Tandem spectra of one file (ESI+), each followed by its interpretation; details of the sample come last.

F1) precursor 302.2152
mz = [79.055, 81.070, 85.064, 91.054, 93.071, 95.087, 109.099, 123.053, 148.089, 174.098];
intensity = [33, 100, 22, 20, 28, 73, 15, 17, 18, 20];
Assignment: Small ions: 95.087 C7H11+, 93.071 C7H9+, 81.070 C6H9+, 79.055 C6H7+. Formula candidates: C16H32NO2S+ (59% of fragment height). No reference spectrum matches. It comes off at 3.0 min.

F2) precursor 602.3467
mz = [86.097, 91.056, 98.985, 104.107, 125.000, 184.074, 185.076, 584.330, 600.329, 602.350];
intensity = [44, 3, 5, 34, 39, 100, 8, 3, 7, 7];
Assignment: Probably PC 22:4;O, C30H52NO9P, as [M+H]+. It comes off at 3.0 min.
Annotated peaks: 602.350 = C30H53NO9P+ precursor | 184.074 = C5H15NO4P+ | 125.000 = C2H6O4P+ | 104.107 = C5H14NO+ | 98.985 = H4O4P+ | 86.097 = C5H12N+

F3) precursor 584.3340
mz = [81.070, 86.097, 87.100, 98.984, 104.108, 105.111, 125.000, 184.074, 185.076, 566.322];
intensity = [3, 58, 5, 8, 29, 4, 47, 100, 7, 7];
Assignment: A weak lead: LPC 22:6;O, C30H50NO8P, [M+H]+. It comes off at 3.1 min.
Annotated peaks: 184.074 = C5H15NO4P+ | 125.000 = C2H6O4P+ | 104.108 = C5H14NO+ | 98.984 = H4O4P+ | 86.097 = C5H12N+

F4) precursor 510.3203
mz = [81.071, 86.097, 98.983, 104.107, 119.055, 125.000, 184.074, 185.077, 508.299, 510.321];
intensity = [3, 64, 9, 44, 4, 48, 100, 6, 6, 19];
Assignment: A weak lead: LPC 16:1;O, C24H48NO8P, [M+H]+. It comes off at 3.1 min.
Annotated peaks: 510.321 = C24H49NO8P+ precursor | 184.074 = C5H15NO4P+ | 125.000 = C2H6O4P+ | 104.107 = C5H14NO+ | 98.983 = H4O4P+ | 86.097 = C5H12N+

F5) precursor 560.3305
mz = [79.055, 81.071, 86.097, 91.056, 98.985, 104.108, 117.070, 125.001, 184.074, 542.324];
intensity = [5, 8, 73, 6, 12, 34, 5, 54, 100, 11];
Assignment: C28H51NO8P+; most likely C28H50NO8P as [M+H]+. No structure assigned. It comes off at 3.1 min.
Annotated peaks: 542.324 = C28H49NO7P+ loss of H2O | 184.074 = C5H15NO4P+ | 125.001 = C2H6O4P+ | 117.070 = C9H9+ | 104.108 = C5H14NO+ | 98.985 = H4O4P+ | 86.097 = C5H12N+ | 81.071 = C6H9+ | 79.055 = C6H7+

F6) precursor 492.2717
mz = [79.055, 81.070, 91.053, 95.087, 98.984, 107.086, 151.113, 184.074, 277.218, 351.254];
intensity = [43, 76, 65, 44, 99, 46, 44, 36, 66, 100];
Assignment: Losses from the precursor: C2H8NO4P to 351.254. Small ions: 151.113 C10H15O+, 107.086 C8H11+, 95.087 C7H11+, 81.070 C6H9+, 79.055 C6H7+. No confident formula. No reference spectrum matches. It comes off at 3.1 min.

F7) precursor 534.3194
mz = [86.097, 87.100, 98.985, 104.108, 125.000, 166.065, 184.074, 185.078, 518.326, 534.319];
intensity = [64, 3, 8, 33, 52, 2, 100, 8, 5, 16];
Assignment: Probably PC 18:2, C26H48NO8P, as [M+H]+. It comes off at 3.1 min.
Annotated peaks: 534.319 = C26H49NO8P+ precursor | 184.074 = C5H15NO4P+ | 125.000 = C2H6O4P+ | 104.108 = C5H14NO+ | 98.985 = H4O4P+ | 86.097 = C5H12N+

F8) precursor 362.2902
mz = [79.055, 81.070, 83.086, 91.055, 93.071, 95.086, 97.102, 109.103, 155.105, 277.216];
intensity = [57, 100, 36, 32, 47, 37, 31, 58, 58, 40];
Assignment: Probably FA 18:1;O3 methyl ester, C19H36O5, as [M+NH4]+. It comes off at 3.2 min.
Annotated peaks: 277.216 = C18H29O2+ loss of CH11NO3 | 109.103 = C8H13+ | 97.102 = C7H13+ | 95.086 = C7H11+ | 93.071 = C7H9+ | 91.055 = C7H7+ | 83.086 = C6H11+ | 81.070 = C6H9+ | 79.055 = C6H7+

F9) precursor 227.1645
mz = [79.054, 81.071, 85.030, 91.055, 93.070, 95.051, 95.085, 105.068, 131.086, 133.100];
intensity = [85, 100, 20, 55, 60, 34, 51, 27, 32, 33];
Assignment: C13H23O3+; most likely C13H22O3 as [M+H]+. No structure assigned. It comes off at 3.2 min.
Candidates for C13H22O3 [M+H]+, with the chance of each: 5-[(7S)-7-hydroxynon-8-enyl]oxolan-2-one, C=CC(O)CCCCCCC1CCC(=O)O1, p=6% | 2-(6-hydroxy-6-methyloctyl)-2H-furan-5-one, CCC(C)(O)CCCCCC1C=CC(=O)O1, p=4% | 2-(7-hydroxy-6-methyloctyl)-2H-furan-5-one, CC(O)C(C)CCCCCC1C=CC(=O)O1, p=4% | none of these, p=86%
Annotated peaks: 131.086 = C10H11+ loss of C3H12O3 | 95.085 = C7H11+ | 93.070 = C7H9+ | 91.055 = C7H7+ | 81.071 = C6H9+ | 79.054 = C6H7+

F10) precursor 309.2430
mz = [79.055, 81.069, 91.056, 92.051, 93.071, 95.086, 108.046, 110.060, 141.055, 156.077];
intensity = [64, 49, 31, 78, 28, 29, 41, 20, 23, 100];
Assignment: Best ion formula, uncertain: C19H33O3+. This scan alone may not settle the call. It comes off at 3.2 min.

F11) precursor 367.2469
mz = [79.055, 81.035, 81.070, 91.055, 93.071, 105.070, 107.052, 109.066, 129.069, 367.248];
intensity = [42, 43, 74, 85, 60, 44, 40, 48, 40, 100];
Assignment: A weak lead: FA 18:1;O3 methyl ester, C19H36O5, [M+Na]+. This ion alone may not settle the call. It comes off at 3.2 min.
Annotated peaks: 367.248 = C19H36NaO5+ precursor | 109.066 = C7H9O+ | 105.070 = C8H9+ | 93.071 = C7H9+ | 91.055 = C7H7+ | 81.070 = C6H9+ | 81.035 = C5H5O+ | 79.055 = C6H7+

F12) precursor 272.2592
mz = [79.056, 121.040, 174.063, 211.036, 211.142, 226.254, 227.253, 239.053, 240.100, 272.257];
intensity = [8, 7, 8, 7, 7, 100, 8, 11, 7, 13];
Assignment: C16H34NO2+; most likely C16H33NO2 as [M+H]+. No structure assigned. Class: Carboxylic acids and derivatives. It comes off at 3.2 min.
Annotated peaks: 272.257 = C16H34NO2+ precursor | 226.254 = C15H32N+ loss of CH2O2 | 79.056 = C6H7+

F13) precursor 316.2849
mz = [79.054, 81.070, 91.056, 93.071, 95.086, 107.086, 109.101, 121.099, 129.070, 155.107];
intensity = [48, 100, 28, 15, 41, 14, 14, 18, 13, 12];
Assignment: Best ion formula, uncertain: C18H38NO3+. It comes off at 3.2 min.
Annotated peaks: 155.107 = C9H15O2+ | 109.101 = C8H13+ | 107.086 = C8H11+ | 95.086 = C7H11+ | 93.071 = C7H9+ | 81.070 = C6H9+ | 79.054 = C6H7+

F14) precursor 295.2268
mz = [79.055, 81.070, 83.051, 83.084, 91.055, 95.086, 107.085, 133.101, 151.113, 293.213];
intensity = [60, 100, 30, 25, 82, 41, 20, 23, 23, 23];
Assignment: Ion formula C18H31O3+; adduct and structure open. This scan alone may not settle the call. It comes off at 3.3 min.
Annotated peaks: 151.113 = C10H15O+ | 133.101 = C10H13+ | 107.085 = C8H11+ | 95.086 = C7H11+ | 91.055 = C7H7+ | 83.051 = C5H7O+ | 81.070 = C6H9+ | 79.055 = C6H7+

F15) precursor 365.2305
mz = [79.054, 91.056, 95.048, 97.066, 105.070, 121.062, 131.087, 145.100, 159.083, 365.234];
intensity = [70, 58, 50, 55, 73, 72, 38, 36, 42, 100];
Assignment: Ion formula C21H33O5+; adduct and structure open. This scan alone may not settle the call. It comes off at 3.3 min.
Annotated peaks: 365.234 = C21H33O5+ precursor | 105.070 = C8H9+ | 97.066 = C6H9O+ | 95.048 = C6H7O+ | 91.056 = C7H7+ | 79.054 = C6H7+

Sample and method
Sample origin: Mus musculus
Acquired on: maXis
Health: uninfected control
Material: heart tissue
Data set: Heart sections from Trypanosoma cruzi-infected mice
